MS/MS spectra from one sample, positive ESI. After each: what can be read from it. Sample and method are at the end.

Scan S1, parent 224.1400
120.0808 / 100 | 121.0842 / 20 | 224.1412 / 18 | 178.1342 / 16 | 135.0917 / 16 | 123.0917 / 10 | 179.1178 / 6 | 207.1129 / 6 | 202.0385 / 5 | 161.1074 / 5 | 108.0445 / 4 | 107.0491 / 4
Ion formula probably C11H18N3O2+. The call may need more than this one scan. (p = 0.84). Elutes at 0.6 min.
Fragment ions: m/z 224.1412 precursor; m/z 207.1129 C11H15N2O2+ loss of NH3; m/z 179.1178 C10H15N2O+ loss of CH3NO; m/z 178.1342 C10H16N3+ loss of CH2O2; m/z 161.1074 C10H13N2+ loss of CH5NO2; m/z 135.0917 C8H11N2+ loss of C3H7NO2; m/z 123.0917 C7H11N2+; m/z 120.0808 C8H10N+; m/z 108.0445 C6H6NO+; m/z 107.0491 C7H7O+

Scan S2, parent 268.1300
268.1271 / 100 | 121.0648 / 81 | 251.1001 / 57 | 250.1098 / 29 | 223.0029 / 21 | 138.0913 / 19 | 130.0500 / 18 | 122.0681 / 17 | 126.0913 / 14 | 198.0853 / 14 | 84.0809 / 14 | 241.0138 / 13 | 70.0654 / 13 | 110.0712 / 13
Fragments with one fitting formula: 130.0500 C5H8NO3+, 121.0648 C8H9O+, 110.0712 C5H8N3+, 84.0809 C5H10N+, 70.0654 C4H8N+. Commonly read as 110.0712 (histidine immonium), 84.0809 (lysine or pipecolate immonium), 70.0654 (proline immonium), though other structures fit. Elutes at 0.6 min.

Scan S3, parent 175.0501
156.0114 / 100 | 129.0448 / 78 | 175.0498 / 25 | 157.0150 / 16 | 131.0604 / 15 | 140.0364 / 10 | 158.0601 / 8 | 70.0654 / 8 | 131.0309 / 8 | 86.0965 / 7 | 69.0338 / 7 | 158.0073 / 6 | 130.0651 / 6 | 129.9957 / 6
Likely formula C9H6N2O2 ([M+H]+, ion C9H7N2O2+). Elutes at 0.7 min.

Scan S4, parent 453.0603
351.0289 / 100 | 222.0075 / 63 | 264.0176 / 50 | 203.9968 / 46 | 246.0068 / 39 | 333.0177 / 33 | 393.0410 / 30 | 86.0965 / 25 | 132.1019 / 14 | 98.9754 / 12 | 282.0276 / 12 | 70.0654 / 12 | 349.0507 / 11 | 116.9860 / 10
Precursor loses C2H4O2 to 393.0410. Fragments with one fitting formula: 132.1019 C6H14NO2+, 86.0965 C5H12N+, 70.0654 C4H8N+. Commonly read as 86.0965 (leucine or isoleucine immonium), though other structures fit. Tentative formulas, best first: C18H17N2O10S+ 0.19. Elutes at 0.7 min.

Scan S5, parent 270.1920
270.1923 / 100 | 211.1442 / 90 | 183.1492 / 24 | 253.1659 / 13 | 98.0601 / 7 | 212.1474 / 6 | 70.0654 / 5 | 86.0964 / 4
Tentatively cyclo(L-Leu-Arg), CC(C)CC1NC(=O)C(CCCNC(=N)N)NC1=O or a related isomer (C12H23N5O2, [M+H]+). (p = 0.51). Elutes at 0.8 min.
Fragment ions: m/z 270.1923 precursor; m/z 253.1659 C12H21N4O2+ loss of NH3; m/z 211.1442 C11H19N2O2+ loss of CH5N3; m/z 183.1492 C10H19N2O+ loss of C2H5N3O; m/z 98.0601 C5H8NO+; m/z 86.0964 C5H12N+; m/z 70.0654 C4H8N+
Ranked candidates for C12H23N5O2 [M+H]+: 36% cyclo(L-Leu-Arg), CC(C)CC1NC(=O)C(CCCNC(=N)N)NC1=O; 8% CCC(C)C1NC(=O)C(CCCNC(=N)N)NC1=O (in silico); 56% none of these

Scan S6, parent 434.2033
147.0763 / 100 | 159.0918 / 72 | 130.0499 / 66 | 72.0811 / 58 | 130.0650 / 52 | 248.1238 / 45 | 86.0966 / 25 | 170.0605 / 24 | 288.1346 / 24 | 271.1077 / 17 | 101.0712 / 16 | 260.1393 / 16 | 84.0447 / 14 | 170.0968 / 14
Likely CC(O)C(NC(=O)C(N)Cc1c[nH]c2ccccc12)C(=O)NC(CCC(N)=O)C(=O)O or a close isomer (C20H27N5O6, [M+H]+). Likely class: Polypeptides. (p = 0.73). Elutes at 0.8 min.
Fragment ions: m/z 288.1346 C15H18N3O3+; m/z 271.1077 C15H15N2O3+; m/z 260.1393 C14H18N3O2+; m/z 248.1238 C9H18N3O5+; m/z 170.0968 C12H12N+; m/z 170.0605 C11H8NO+; m/z 159.0918 C10H11N2+; m/z 147.0763 C5H11N2O3+; m/z 130.0650 C9H8N+; m/z 130.0499 C5H8NO3+; m/z 101.0712 C4H9N2O+; m/z 86.0966 C5H12N+; m/z 84.0447 C4H6NO+; m/z 72.0811 C4H10N+
Ranked candidates for C20H27N5O6 [M+H]+: 73% CC(O)C(NC(=O)C(N)Cc1c[nH]c2ccccc12)C(=O)NC(CCC(N)=O)C(=O)O; 27% none of these

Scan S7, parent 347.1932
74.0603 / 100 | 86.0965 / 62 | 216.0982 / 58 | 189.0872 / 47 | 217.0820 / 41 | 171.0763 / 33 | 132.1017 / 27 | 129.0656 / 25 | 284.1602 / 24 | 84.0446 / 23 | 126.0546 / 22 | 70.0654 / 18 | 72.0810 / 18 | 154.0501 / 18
Likely formula C14H26N4O6 ([M+H]+, ion C14H27N4O6+). (p = 0.83). Elutes at 0.8 min.
Fragment ions: m/z 284.1602 C13H22N3O4+ loss of CH5NO2; m/z 217.0820 C8H13N2O5+; m/z 216.0982 C8H14N3O4+; m/z 189.0872 C7H13N2O4+; m/z 171.0763 C7H11N2O3+; m/z 154.0501 C7H8NO3+; m/z 132.1017 C6H14NO2+; m/z 129.0656 C5H9N2O2+; m/z 126.0546 C6H8NO2+; m/z 86.0965 C5H12N+; m/z 84.0446 C4H6NO+; m/z 74.0603 C3H8NO+; m/z 72.0810 C4H10N+; m/z 70.0654 C4H8N+

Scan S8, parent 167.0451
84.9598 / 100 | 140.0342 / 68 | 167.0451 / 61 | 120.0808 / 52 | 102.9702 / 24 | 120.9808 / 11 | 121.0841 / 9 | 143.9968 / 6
Probably not a sample metabolite as such: calcium adduct ion, CaCH11N4O3+. (p = 0.51). Elutes at 0.8 min.

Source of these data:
Source given for the study: environmental samples
MS platform: Q Exactive
Preparation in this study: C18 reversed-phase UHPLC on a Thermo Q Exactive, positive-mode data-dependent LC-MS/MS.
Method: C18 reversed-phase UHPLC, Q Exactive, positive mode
Dataset: EMP 500 Metabolomics
